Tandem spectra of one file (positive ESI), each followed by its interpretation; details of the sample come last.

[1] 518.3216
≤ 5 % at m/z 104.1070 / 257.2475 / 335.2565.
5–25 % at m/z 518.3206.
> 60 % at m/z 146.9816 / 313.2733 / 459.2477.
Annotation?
C24H50NNaO7P+; most likely C24H50NO7P as [M+Na]+. No structure assigned. Class: Glycerophospholipids. RT 985 s.
Peaks:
  m/z 146.9816 C2H5NaO4P+
  m/z 313.2733 C19H37O3+
  m/z 459.2477 C21H41NaO7P+
  m/z 518.3206 precursor

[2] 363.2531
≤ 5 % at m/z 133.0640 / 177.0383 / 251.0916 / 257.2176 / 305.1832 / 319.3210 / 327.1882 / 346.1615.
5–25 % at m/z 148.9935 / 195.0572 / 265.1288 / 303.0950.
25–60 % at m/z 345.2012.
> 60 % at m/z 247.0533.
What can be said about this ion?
Tentative composition C22H35O4+. Much of the strong signal is not assigned to this ion. RT 998 s.

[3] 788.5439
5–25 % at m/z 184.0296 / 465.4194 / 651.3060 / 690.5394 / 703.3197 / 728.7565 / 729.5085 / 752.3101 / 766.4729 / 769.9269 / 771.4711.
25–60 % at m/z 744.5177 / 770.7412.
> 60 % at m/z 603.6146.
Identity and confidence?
Tentative composition C42H79NO10P+. RT 1005 s.

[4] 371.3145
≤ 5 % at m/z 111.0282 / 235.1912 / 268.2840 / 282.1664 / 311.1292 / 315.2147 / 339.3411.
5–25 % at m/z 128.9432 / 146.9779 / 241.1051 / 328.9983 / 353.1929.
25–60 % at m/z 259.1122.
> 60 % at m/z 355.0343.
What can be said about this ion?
Ion formula C22H43O4+; adduct and structure open. A better scan would help confirm this. Much of the strong signal is not assigned to this ion. RT 1037 s.

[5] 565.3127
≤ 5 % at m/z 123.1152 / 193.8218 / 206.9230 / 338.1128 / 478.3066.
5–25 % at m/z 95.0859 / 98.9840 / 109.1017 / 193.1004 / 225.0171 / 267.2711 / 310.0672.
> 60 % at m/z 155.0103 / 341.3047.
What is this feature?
A weak lead: LPI 18:0, C27H53O12P, [M+H-2H2O]+. RT 1063 s.
Peaks:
  m/z 95.0859 C7H11+
  m/z 98.9840 H4O4P+
  m/z 109.1017 C8H13+
  m/z 155.0103 C3H8O5P+
  m/z 193.1004 C15H13+
  m/z 341.3047 C21H41O3+

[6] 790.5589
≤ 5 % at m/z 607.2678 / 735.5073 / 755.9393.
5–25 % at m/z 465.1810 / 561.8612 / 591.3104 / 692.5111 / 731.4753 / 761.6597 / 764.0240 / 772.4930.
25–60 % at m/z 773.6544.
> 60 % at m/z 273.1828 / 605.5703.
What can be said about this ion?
Tentative composition C42H81NO10P+. A better scan would help confirm this. RT 1089 s.

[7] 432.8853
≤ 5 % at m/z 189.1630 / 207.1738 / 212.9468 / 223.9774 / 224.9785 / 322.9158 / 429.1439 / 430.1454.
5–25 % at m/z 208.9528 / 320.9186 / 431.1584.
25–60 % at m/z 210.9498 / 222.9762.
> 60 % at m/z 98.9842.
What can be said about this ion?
Reads as inorganic or metal-containing ion. RT 1093 s.

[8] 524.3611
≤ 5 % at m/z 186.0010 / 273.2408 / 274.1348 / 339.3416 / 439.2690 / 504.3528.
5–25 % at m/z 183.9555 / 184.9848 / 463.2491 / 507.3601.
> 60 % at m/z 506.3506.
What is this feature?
Formula candidates: C26H54NO7S+ 0.61. Top candidate: [M+H]+ of C26H53NO7S. Neutral losses: H2O to 506.3506. RT 1105 s.

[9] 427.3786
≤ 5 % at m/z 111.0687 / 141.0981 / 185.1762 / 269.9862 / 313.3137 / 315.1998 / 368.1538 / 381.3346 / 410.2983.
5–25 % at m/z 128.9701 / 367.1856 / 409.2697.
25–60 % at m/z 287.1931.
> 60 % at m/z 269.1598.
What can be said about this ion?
Ion formula C26H51O4+; adduct and structure open. A better scan would help confirm this. Much of the strong signal is not assigned to this ion. RT 1117 s.

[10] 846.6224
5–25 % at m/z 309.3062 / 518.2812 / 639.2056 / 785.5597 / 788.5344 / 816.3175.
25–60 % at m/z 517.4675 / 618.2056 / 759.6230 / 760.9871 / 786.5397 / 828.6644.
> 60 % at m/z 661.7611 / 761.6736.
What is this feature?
Tentative composition C46H89NO10P+. A better scan would help confirm this. Much of the strong signal is not assigned to this ion. RT 1118 s.

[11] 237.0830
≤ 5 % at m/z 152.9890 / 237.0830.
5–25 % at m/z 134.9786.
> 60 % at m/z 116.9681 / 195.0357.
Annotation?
Reads as calcium adduct ion (CaC8H21O3S+). RT 1124 s.

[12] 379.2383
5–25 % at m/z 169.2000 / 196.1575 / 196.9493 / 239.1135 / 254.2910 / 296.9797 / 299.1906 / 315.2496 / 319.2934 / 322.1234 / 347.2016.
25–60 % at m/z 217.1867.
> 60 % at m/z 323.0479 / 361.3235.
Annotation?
Ion formula C24H31N2O2+; adduct and structure open. A better scan would help confirm this. RT 1133 s.

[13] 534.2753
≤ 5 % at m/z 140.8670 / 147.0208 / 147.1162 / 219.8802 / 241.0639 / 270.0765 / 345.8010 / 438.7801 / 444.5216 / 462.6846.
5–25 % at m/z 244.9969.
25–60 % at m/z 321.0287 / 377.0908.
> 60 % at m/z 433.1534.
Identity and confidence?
Formula candidates: C25H46NO7P2+ 0.29. RT 1153 s.

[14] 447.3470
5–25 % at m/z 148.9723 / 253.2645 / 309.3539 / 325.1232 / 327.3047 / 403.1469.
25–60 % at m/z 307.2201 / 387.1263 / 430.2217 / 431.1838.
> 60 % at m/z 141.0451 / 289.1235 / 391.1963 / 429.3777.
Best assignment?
Tentative composition C28H47O4+. Much of the strong signal is not assigned to this ion. RT 1167 s.

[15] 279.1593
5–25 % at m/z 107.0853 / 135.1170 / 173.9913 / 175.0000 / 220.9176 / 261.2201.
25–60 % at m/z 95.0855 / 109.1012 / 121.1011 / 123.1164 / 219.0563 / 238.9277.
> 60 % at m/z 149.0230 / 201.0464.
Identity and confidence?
C16H23O4+; most likely C16H22O4 as [M+H]+. No structure assigned. Class: Benzene and substituted derivatives. RT 1168 s.
Peaks:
  m/z 95.0855 C7H11+
  m/z 107.0853 C8H11+
  m/z 109.1012 C8H13+
  m/z 121.1011 C9H13+
  m/z 123.1164 C9H15+
  m/z 135.1170 C10H15+
  m/z 149.0230 C8H5O3+

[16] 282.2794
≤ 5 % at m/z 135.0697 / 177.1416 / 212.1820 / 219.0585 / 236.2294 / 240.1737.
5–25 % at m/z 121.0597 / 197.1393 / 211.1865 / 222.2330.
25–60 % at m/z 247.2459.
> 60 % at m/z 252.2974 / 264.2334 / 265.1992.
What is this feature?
Tentative composition C18H36NO+. RT 1174 s.

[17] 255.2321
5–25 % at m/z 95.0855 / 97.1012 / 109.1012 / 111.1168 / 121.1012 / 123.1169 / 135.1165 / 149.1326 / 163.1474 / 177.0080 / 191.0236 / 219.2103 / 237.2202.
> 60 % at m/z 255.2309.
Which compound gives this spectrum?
Tentative composition C16H31O2+. RT 1183 s.
Peaks:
  m/z 95.0855 C7H11+
  m/z 97.1012 C7H13+
  m/z 109.1012 C8H13+
  m/z 111.1168 C8H15+
  m/z 121.1012 C9H13+
  m/z 123.1169 C9H15+
  m/z 135.1165 C10H15+
  m/z 219.2103 C16H27+
  m/z 237.2202 C16H29O+
  m/z 255.2309 precursor

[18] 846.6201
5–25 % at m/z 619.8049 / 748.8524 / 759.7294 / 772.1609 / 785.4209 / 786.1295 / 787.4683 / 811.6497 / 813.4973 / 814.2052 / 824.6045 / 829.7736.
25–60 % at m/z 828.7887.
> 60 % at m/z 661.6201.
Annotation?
Tentative composition C46H89NO10P+. RT 1193 s.

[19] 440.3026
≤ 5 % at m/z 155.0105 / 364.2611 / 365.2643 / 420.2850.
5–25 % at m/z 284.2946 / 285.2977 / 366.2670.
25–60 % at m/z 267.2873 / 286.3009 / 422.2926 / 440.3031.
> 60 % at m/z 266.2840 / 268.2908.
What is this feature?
Tentative composition C21H45NO6P+. What was isolated is the M+2 isotope of that ion. RT 1204 s.

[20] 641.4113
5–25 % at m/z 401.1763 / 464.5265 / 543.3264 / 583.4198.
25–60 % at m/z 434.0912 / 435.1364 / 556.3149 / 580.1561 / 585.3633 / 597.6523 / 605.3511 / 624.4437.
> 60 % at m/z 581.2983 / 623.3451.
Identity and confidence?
Tentative composition C31H61O13+. This ion alone may not settle the call. RT 1213 s.

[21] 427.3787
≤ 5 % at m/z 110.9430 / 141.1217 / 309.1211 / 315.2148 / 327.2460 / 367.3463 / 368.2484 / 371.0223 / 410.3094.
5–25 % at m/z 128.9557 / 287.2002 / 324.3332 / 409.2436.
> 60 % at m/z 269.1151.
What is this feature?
Ion formula C26H51O4+; adduct and structure open. A better scan would help confirm this. Much of the strong signal is not assigned to this ion. RT 1225 s.

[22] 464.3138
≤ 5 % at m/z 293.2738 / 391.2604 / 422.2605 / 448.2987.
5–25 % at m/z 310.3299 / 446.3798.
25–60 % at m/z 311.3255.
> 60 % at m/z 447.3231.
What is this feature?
Ion formula C23H47NO6P+; adduct and structure open. A better scan would help confirm this. Much of the strong signal is not assigned to this ion. RT 1238 s.

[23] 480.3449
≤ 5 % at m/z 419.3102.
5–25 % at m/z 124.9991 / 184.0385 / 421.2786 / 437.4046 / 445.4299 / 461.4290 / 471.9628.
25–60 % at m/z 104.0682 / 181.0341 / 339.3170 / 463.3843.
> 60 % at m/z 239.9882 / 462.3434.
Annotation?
Tentative composition C24H51NO6P+. RT 1255 s.

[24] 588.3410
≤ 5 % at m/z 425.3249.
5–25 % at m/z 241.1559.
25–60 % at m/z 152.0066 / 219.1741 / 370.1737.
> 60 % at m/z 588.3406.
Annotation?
Likely CC(C)(C)c1cc(Cn2c(=O)[nH]c(=O)n(Cc3cc(C(C)(C)C)c(O)c(C(C)(C)C)c3)c2=O)cc(C(C)(C)C)c1O (C33H47N3O5, [M+Na]+). Class: Benzene and substituted derivatives. RT 1260 s.
Possible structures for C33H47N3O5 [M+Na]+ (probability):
  CC(C)(C)c1cc(Cn2c(=O)[nH]c(=O)n(Cc3cc(C(C)(C)C)c(O)c(C(C)(C)C)c3)c2=O)cc(C(C)(C)C)c1O (0.75)
  something else (0.25)
Peaks:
  m/z 152.0066 C3H3N3NaO3+
  m/z 219.1741 C15H23O+ (*Cc1cc(C(C)(C)C)c(O)c(C(C)(C)C)c1)
  m/z 241.1559 C15H22NaO+
  m/z 370.1737 C18H25N3NaO4+
  m/z 588.3406 precursor

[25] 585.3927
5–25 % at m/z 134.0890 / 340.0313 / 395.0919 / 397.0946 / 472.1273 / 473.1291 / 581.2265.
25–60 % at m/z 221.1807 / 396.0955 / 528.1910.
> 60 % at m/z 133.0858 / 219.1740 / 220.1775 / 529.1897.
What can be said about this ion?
Low-mass fragments fit 133.0858 C6H13O3+. RT 1281 s.

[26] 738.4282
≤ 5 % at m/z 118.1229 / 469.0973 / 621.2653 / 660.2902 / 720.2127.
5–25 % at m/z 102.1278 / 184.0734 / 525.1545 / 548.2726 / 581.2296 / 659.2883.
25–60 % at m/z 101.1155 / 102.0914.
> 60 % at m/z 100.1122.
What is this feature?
Formula candidates: C35H64NO15+ 0.46. Low-mass fragments fit 102.1278 C6H16N+, 102.0914 C5H12NO+, 100.1122 C6H14N+. RT 1295 s.

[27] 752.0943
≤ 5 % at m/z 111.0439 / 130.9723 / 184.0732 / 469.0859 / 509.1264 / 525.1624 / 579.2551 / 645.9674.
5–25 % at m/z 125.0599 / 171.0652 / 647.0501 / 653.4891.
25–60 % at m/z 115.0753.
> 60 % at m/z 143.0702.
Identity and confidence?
Low-mass fragments fit 143.0702 C7H11O3+, 125.0599 C7H9O2+, 115.0753 C6H11O2+. RT 1309 s.

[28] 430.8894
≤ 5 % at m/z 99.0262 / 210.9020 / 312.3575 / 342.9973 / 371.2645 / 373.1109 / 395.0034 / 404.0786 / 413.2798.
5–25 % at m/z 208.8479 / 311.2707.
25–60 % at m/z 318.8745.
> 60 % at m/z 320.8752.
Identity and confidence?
Reads as inorganic or metal-containing ion. A better scan would help confirm this. RT 1324 s.

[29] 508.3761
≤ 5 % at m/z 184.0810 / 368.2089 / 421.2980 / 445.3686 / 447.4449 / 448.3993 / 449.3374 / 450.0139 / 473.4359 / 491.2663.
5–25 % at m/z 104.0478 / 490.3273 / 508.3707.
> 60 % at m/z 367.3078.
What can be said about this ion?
Tentative composition C26H55NO6P+. RT 1357 s.

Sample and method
Sample origin: Homo sapiens
Mass spectrometer: LTQ Orbitrap Velos
Run details: material: cultured lung cells, lipid extract; extract: MPLEx chloroform/methanol, organic phase (lipids); treatment: mock infection; method: lipidomics LC-MS/MS, positive mode, C18 column, LTQ Orbitrap Velos; time: 48 h; strain: Calu-3
Dataset: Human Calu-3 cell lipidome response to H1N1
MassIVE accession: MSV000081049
